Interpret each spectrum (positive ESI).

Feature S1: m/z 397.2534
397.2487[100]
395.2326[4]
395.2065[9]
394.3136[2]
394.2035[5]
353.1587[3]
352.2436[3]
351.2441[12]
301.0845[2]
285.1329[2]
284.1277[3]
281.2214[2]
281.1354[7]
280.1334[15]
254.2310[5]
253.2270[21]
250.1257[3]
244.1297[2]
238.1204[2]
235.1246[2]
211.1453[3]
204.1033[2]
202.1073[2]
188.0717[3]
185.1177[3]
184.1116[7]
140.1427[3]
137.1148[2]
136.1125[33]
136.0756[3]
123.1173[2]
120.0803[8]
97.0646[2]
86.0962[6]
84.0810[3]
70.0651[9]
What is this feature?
Mass differences fit CH2O2 to 351.2441. Formula candidates: C24H33N2O3+ (score 0.65, explains 68%). The first would be C24H32N2O3 as [M+H]+. Under C24H33N2O3+: fragment formulas: 351.2441 C23H31N2O+, 284.1277 C17H18NO3+, 280.1334 C18H18NO2+, 211.1453 C11H19N2O2+, 188.0717 C11H10NO2+, 184.1116 C13H14N+, 140.1427 C9H18N+, 136.1125 C9H14N+, 136.0756 C8H10NO+, 123.1173 C9H15+, 120.0803 C8H10N+, 97.0646 C6H9O+, 86.0962 C5H12N+, 84.0810 C5H10N+, 70.0651 C4H8N+. It comes off at 1384 s.

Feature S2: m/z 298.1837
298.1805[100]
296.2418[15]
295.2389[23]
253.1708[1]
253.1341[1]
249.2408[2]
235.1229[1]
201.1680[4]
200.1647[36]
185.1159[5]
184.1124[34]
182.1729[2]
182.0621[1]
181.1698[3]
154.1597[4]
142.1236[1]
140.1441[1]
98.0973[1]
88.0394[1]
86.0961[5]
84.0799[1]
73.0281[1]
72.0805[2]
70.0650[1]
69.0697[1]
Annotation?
By mass alone: 154.1597 C10H20N+, 86.0961 C5H12N+. It comes off at 1398 s.

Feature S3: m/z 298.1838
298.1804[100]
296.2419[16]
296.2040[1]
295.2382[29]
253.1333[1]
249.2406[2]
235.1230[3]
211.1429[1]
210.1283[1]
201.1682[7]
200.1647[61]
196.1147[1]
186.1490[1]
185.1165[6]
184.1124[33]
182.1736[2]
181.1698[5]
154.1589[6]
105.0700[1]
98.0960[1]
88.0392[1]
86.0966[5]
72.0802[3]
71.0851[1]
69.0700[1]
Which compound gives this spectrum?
By mass alone: 154.1589 C10H20N+, 86.0966 C5H12N+. It comes off at 1397 s.

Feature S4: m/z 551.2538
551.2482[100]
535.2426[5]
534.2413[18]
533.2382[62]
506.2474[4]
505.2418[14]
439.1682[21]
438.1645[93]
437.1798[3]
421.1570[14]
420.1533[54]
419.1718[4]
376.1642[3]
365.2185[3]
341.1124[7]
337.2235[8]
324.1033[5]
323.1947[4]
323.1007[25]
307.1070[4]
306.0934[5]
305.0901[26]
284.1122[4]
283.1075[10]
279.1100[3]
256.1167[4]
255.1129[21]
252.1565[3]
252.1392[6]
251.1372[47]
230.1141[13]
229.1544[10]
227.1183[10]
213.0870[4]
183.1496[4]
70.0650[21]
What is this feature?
Mass differences fit H2O to 533.2382. By mass alone: 70.0650 C4H8N+. It comes off at 1403 s.

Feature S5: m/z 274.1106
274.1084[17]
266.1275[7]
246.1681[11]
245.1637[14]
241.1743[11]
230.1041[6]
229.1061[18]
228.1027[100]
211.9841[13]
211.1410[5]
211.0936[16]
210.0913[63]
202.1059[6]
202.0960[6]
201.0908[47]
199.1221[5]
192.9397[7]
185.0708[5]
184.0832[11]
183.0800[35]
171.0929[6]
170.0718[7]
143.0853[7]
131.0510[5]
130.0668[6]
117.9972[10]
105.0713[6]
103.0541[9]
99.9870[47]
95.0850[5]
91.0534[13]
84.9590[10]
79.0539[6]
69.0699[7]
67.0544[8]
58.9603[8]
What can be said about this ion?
Mass differences fit CH2O2 to 228.1027, CH2O2 + H2O to 210.0913. Formula candidates: C15H16NO4+ (score 0.90, explains 45%). The first would be C15H15NO4 as [M+H]+. Under C15H16NO4+: main product ions: 228.1027 C14H14NO2+, 210.0913 C14H12NO+, 201.0908 C13H13O2+, 183.0800 C13H11O+, 143.0853 C11H11+, 103.0541 C8H7+, 95.0850 C7H11+, 91.0534 C7H7+, 79.0539 C6H7+, 69.0699 C5H9+, 67.0544 C5H7+. It comes off at 1388 s.

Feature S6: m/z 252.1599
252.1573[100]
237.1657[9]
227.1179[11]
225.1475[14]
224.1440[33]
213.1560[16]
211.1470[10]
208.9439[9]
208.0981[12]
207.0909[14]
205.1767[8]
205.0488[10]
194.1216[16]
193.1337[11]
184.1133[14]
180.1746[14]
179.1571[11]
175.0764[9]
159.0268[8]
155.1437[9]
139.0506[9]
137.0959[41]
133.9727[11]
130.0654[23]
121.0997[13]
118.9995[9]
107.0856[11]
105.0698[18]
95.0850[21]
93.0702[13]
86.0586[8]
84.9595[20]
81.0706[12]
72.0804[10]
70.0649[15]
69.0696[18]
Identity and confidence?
The ion is C12H23NNaO3+. This ion alone may not settle the call. It comes off at 1406 s.

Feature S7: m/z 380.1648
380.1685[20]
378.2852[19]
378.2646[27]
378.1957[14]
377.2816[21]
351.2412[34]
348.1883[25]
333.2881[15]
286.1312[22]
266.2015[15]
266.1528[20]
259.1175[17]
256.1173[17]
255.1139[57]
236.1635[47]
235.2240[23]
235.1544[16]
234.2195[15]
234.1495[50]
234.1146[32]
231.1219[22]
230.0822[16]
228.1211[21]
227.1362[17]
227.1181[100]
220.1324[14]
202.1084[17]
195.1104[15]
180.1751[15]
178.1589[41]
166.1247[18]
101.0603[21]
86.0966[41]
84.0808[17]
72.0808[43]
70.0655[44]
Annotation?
By mass alone: 101.0603 C5H9O2+, 86.0966 C5H12N+, 84.0808 C5H10N+, 72.0808 C4H10N+, 70.0655 C4H8N+. Formula candidates: C21H22N3O4+ (score 0.15, explains 61%). It comes off at 1403 s.

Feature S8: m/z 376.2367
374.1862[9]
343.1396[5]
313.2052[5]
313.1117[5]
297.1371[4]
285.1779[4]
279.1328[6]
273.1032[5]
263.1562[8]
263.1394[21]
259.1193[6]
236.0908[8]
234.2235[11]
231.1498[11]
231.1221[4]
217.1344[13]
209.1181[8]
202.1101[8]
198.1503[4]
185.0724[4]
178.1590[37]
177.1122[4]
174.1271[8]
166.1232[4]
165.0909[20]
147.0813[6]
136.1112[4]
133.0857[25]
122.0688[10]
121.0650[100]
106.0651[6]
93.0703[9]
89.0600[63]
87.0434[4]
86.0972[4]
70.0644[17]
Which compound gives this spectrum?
Tentative composition C18H34NO7+. Confidence 0.60. It comes off at 1394 s.
Annotated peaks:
231.1221: C11H19O5+ loss of C7H15NO2
178.1590: C12H20N+ loss of C6H14O7
177.1122: C8H17O4+ loss of C10H17NO3
174.1271: C12H16N+
165.0909: C10H13O2+
147.0813: C10H11O+
133.0857: C6H13O3+
121.0650: C8H9O+
106.0651: C7H8N+
93.0703: C7H9+
89.0600: C4H9O2+
87.0434: C4H7O2+
70.0644: C4H8N+

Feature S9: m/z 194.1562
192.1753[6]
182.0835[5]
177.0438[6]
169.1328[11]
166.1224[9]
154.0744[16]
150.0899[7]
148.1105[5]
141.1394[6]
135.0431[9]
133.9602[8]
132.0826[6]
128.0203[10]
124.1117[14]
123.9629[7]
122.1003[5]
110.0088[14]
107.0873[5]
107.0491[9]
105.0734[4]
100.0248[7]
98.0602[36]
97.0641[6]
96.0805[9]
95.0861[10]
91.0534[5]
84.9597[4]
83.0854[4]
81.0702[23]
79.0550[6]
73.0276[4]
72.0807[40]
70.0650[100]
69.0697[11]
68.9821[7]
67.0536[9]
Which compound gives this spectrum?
Tentative composition C12H20NO+. Confidence 0.74. It comes off at 1408 s.
Annotated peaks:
166.1224: C10H16NO+ loss of C2H4
124.1117: C8H14N+ loss of C4H6O
107.0491: C7H7O+ loss of C5H13N
98.0602: C5H8NO+ loss of C7H12
97.0641: C6H9O+ loss of C6H11N
96.0805: C6H10N+ loss of C6H10O
95.0861: C7H11+ loss of C5H9NO
91.0534: C7H7+ loss of C5H13NO
83.0854: C6H11+ loss of C6H9NO
81.0702: C6H9+ loss of C6H11NO
79.0550: C6H7+ loss of C6H13NO
72.0807: C4H10N+ loss of C8H10O
70.0650: C4H8N+ loss of C8H12O
69.0697: C5H9+ loss of C7H11NO
67.0536: C5H7+ loss of C7H13NO

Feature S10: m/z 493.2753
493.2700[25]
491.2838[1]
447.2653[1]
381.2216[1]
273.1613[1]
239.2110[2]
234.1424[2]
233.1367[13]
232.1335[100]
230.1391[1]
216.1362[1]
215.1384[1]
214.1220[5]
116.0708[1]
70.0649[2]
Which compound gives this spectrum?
Tentative composition C29H37N2O5+. Confidence 0.81. It comes off at 1399 s.
Annotated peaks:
493.2700: precursor
232.1335: C14H18NO2+
214.1220: C14H16NO+

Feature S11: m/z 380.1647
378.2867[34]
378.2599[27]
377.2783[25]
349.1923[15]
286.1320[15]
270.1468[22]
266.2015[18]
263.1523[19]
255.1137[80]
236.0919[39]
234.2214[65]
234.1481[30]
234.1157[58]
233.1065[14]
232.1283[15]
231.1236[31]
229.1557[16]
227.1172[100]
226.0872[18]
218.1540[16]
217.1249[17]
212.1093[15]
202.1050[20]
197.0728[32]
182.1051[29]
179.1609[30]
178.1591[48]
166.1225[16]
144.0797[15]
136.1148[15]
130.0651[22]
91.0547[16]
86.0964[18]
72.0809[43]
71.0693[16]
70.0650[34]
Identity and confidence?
By mass alone: 130.0651 C9H8N+, 91.0547 C7H7+, 86.0964 C5H12N+, 72.0809 C4H10N+, 70.0650 C4H8N+. It comes off at 1402 s.

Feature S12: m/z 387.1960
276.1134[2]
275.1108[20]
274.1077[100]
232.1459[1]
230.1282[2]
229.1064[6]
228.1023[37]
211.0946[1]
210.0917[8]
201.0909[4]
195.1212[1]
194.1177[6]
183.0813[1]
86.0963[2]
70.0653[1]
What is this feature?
Tentative composition C21H27N2O5+. Confidence 0.51. It comes off at 1388 s.
Annotated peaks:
274.1077: C15H16NO4+ loss of C6H11NO
228.1023: C14H14NO2+ loss of C7H13NO3
210.0917: C14H12NO+ loss of C7H15NO4
194.1177: C11H16NO2+ loss of C10H11NO3

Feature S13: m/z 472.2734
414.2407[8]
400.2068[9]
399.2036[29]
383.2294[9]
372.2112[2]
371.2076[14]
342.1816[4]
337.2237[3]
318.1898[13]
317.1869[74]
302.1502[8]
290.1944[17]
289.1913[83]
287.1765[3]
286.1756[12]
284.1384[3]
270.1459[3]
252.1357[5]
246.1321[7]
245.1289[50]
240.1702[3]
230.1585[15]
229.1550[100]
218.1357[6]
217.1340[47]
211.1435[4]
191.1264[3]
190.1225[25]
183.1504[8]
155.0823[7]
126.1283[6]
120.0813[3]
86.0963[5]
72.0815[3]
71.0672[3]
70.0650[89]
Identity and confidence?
By mass alone: 155.0823 C7H11N2O2+, 126.1283 C8H16N+, 86.0963 C5H12N+, 70.0650 C4H8N+. It comes off at 1390 s.

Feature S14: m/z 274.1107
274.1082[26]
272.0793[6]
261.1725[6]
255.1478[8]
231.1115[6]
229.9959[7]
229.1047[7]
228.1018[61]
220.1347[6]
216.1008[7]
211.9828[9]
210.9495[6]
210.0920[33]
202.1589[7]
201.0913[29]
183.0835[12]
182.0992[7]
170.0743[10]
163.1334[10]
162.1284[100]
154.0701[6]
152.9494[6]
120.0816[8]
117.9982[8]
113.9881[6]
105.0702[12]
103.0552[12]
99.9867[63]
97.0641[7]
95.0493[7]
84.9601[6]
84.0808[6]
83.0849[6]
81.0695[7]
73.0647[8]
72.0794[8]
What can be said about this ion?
Tentative composition C15H16NO4+. It comes off at 1412 s.

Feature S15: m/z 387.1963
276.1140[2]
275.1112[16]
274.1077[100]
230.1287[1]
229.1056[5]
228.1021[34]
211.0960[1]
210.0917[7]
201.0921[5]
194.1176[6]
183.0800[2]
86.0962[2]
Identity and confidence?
Tentative composition C21H27N2O5+. Confidence 0.51. It comes off at 1389 s.
Annotated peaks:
274.1077: C15H16NO4+ loss of C6H11NO
228.1021: C14H14NO2+ loss of C7H13NO3
210.0917: C14H12NO+ loss of C7H15NO4
201.0921: C13H13O2+ loss of C8H14N2O3
194.1176: C11H16NO2+ loss of C10H11NO3

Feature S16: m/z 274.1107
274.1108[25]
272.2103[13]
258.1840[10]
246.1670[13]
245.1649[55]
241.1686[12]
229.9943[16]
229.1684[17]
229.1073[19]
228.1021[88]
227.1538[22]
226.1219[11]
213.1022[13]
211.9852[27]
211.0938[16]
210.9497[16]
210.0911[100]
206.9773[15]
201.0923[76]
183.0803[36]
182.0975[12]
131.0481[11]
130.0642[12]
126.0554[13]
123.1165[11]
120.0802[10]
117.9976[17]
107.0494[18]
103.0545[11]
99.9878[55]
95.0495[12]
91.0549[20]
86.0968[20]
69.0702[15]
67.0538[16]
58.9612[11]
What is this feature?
Mass differences fit CH2O2 to 228.1021, CH2O2 + H2O to 210.0911. By mass alone: 126.0554 C6H8NO2+, 123.1165 C9H15+, 107.0494 C7H7O+, 103.0545 C8H7+, 95.0495 C6H7O+, 91.0549 C7H7+, 86.0968 C5H12N+, 69.0702 C5H9+, 67.0538 C5H7+. It comes off at 1386 s.

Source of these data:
Acquired on: maXis
Preparation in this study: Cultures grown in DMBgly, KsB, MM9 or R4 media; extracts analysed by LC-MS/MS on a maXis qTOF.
Medium: MM9
Run type: medium control
Data set: Dataset Creation from GNPS Molcular Networking - Pseudomonas, streptomycetes, and Nocardia spp.
